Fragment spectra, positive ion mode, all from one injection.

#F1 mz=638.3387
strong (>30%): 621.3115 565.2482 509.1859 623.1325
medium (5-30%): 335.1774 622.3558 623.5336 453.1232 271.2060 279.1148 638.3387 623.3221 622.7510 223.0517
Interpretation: Ion formula probably C33H54NO7P2+. RT 4.7 min.
Assigned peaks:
  223.0517 C11H12O3P+
  271.2060 C19H27O+
  453.1232 C21H27O7P2+
  509.1859 C25H35O7P2+
  565.2482 C29H43O7P2+ (C4H11N lost)
  621.3115 C33H51O7P2+ (NH3 lost)
  638.3387 C33H54NO7P2+ precursor
Candidates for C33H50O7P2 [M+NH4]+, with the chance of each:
  CC(C)(C)c1ccc(OP2OCC3(CO2)COP(=O)(Oc2ccc(C(C)(C)C)cc2C(C)(C)C)OC3)c(C(C)(C)C)c1 (0.39)
  something else (0.61)

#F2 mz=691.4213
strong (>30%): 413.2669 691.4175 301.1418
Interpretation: Ion formula probably C40H60NaO8+. A better scan would help confirm this. RT 5.0 min.

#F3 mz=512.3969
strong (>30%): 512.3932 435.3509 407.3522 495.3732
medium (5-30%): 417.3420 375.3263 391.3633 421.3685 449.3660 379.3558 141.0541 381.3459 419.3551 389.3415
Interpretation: The ion is C29H54NO6+. A better scan would help confirm this. RT 5.1 min.
Assigned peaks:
  141.0541 C7H9O3+
  375.3263 C25H43O2+
  379.3558 C25H47O2+
  389.3415 C26H45O2+
  407.3522 C26H47O3+
  421.3685 C27H49O3+ (C2H5NO3 lost)
  512.3932 C29H54NO6+ precursor

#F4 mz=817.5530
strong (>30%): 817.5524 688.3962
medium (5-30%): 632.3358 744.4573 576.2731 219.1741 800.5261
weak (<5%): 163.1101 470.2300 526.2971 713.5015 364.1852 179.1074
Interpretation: Ion formula probably C48H73N4O7+. A better scan would help confirm this. RT 5.1 min.
Assigned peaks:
  219.1741 C15H23O+
  526.2971 C34H40NO4+
  576.2731 C32H38N3O7+
  632.3358 C36H46N3O7+
  688.3962 C40H54N3O7+
  744.4573 C44H62N3O7+ (C4H11N lost)
  817.5524 C48H73N4O7+ precursor

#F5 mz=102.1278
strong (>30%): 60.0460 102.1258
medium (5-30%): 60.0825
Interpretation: Ion formula probably C6H16N+. Much of the strong signal is not assigned to this ion. RT 5.2 min.

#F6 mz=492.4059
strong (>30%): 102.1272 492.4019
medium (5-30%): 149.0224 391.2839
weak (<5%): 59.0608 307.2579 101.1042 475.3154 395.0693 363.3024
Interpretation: Ion formula probably C30H54NO4+. RT 5.3 min.
Assigned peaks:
  102.1272 C6H16N+
  149.0224 C8H5O3+
  391.2839 C24H39O4+
  492.4019 C30H54NO4+ precursor

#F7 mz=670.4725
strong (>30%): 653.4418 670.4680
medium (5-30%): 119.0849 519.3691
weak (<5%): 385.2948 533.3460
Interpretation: Likely formula C40H60O7 ([M+NH4]+, ion C40H64NO7+). RT 5.4 min.
Assigned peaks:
  119.0849 C9H11+
  385.2948 C22H41O5+
  519.3691 C31H51O6+
  653.4418 C40H61O7+ (NH3 lost)
  670.4680 C40H64NO7+ precursor
Candidates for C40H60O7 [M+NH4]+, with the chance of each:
  CCCCCCCCCCCCCCCCCC(=O)OCC(O)C1OC(c2ccc(C)cc2)OC2COC(c3ccc(C)cc3)OC21 (0.30)
  CCCCCCCCCCCCCCCCCC(=O)OCC(O)C1OC(c2ccc(C)c(C)c2)OC2COC(c3ccccc3)OC21 (in silico) (0.03)
  CCCCCCCCCCCCCCCC(=O)OCC(O)C1OC(c2ccc(CC)cc2)OC2COC(c3ccc(CC)cc3)OC21 (in silico) (0.03)
  something else (0.64)

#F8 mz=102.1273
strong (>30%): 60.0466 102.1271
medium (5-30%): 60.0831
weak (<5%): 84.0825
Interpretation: Ion formula probably C6H16N+. RT 5.5 min.

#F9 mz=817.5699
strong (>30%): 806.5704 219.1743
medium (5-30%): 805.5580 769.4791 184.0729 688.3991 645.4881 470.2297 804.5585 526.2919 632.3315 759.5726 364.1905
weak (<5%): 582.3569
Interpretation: Ion formula probably C43H82N2O10P+. This ion alone may not settle the call. RT 5.9 min.

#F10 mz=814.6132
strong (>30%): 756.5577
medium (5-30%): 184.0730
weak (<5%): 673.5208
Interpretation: Ion formula probably C47H86NNaO6P+. This ion alone may not settle the call. RT 6.0 min.

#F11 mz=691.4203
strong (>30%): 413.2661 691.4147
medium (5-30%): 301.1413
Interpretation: Ion formula probably C40H60NaO8+. A better scan would help confirm this. RT 7.6 min.

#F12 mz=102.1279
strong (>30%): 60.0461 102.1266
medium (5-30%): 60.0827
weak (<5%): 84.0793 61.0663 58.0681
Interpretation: Ion formula probably C6H16N+. Much of the strong signal is not assigned to this ion. RT 7.6 min.

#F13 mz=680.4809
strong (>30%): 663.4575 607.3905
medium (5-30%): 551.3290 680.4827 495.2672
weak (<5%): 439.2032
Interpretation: [M+NH4]+ of C42H63O4P; best candidate, uncertain: Tris(2,4-di-tert-butylphenyl)phosphate, CC(C)(C)c1ccc(OP(=O)(Oc2ccc(C(C)(C)C)cc2C(C)(C)C)Oc2ccc(C(C)(C)C)cc2C(C)(C)C)c(C(C)(C)C)c1. Likely class: Organic phosphoric acids and derivatives. RT 7.9 min.
Assigned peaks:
  495.2672 C30H40O4P+
  551.3290 C34H48O4P+
  607.3905 C38H56O4P+ (C4H11N lost)
  663.4575 C42H64O4P+ (NH3 lost)
  680.4827 C42H67NO4P+ precursor
Candidates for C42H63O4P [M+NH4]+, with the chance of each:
  Tris(2,4-di-tert-butylphenyl)phosphate, CC(C)(C)c1ccc(OP(=O)(Oc2ccc(C(C)(C)C)cc2C(C)(C)C)Oc2ccc(C(C)(C)C)cc2C(C)(C)C)c(C(C)(C)C)c1 (0.61)
  tris(3,5-ditert-butylphenyl) phosphate, CC(C)(C)c1cc(OP(=O)(Oc2cc(C(C)(C)C)cc(C(C)(C)C)c2)Oc2cc(C(C)(C)C)cc(C(C)(C)C)c2)cc(C(C)(C)C)c1 (0.04)
  something else (0.35)

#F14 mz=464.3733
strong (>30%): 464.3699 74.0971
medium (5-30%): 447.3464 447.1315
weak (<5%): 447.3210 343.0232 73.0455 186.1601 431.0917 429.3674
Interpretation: Ion formula probably C28H50NO4+. RT 8.1 min.
Assigned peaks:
  74.0971 C4H12N+
  447.3464 C28H47O4+ (NH3 lost)
  464.3699 C28H50NO4+ precursor

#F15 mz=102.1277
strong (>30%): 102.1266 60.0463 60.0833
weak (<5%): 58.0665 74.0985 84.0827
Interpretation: Ion formula probably C6H16N+. RT 8.2 min.

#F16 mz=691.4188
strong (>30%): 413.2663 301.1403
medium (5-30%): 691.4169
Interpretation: Ion formula probably C40H60NaO8+. A better scan would help confirm this. RT 8.2 min.
Assigned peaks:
  301.1403 C16H22NaO4+
  691.4169 C40H60NaO8+ precursor

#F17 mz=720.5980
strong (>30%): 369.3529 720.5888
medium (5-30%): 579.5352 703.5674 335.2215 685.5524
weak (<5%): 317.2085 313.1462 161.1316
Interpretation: [M+NH4]+ of C47H74O4; best candidate, uncertain: CCCCCC(O)C=CC1C(=O)C=CC1CC=CCCCC(=O)OC1CCC2(C)C(=CCC3C2CCC2(C)C(C(C)CCCC(C)C)CCC32)C1. RT 9.3 min.
Assigned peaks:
  335.2215 C20H31O4+
  369.3529 C27H45+
  579.5352 C37H71O4+
  685.5524 C47H73O3+ (H2O + NH3 lost)
  703.5674 C47H75O4+ (NH3 lost)
  720.5888 C47H78NO4+ precursor
Candidates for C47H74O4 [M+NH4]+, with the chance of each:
  CCCCCC(O)C=CC1C(=O)C=CC1CC=CCCCC(=O)OC1CCC2(C)C(=CCC3C2CCC2(C)C(C(C)CCCC(C)C)CCC32)C1 (0.62)
  something else (0.38)

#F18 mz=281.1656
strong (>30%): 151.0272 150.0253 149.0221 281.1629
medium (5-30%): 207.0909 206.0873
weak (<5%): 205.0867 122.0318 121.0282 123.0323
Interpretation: Ion formula probably C16H23O4+. The selected precursor is its M+2 isotope peak. RT 11.3 min.

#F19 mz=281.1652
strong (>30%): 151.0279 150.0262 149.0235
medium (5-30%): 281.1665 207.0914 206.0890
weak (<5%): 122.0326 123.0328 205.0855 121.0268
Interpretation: Ion formula probably C16H23O4+. The selected precursor is its M+2 isotope peak. RT 11.4 min.

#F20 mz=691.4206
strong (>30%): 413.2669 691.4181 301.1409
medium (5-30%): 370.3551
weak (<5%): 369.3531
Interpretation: Ion formula probably C40H60NaO8+. A better scan would help confirm this. RT 11.9 min.
Assigned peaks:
  369.3531 C27H45+
  691.4181 C40H60NaO8+ precursor

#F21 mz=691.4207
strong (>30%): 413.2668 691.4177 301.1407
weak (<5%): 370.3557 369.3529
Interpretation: Ion formula probably C40H60NaO8+. A better scan would help confirm this. RT 12.0 min.

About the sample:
Organism: Mus musculus
Treatment: high-fat diet, diet reversed to control
Material: plasma
Time: 24 weeks of age
Strain: C57BL/6
Data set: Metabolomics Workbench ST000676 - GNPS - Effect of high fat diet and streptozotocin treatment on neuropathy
